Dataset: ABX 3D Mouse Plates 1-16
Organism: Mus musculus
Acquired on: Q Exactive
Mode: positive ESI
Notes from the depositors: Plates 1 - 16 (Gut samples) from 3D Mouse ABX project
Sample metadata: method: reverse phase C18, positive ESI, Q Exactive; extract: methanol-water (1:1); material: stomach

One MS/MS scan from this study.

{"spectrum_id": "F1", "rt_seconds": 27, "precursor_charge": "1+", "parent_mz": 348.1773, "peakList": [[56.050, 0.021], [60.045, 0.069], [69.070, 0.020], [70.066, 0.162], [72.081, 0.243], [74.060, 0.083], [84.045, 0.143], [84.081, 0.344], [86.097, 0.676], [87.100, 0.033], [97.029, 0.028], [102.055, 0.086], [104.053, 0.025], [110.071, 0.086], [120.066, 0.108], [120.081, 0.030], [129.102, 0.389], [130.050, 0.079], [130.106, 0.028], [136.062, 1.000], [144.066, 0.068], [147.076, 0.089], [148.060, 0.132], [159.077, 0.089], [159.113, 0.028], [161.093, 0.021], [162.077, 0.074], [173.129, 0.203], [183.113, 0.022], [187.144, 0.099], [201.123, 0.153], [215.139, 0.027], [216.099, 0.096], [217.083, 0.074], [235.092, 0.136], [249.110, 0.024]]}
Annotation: Likely formula C14H25N3O7 ([M+H]+, ion C14H26N3O7+). A better scan would help confirm this. Estimated probability 0.77.
Chance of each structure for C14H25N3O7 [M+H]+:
10% Leu-Ser-Glu, CC(C)CC(N)C(=O)NC(CO)C(=O)NC(CCC(=O)O)C(=O)O
90% other
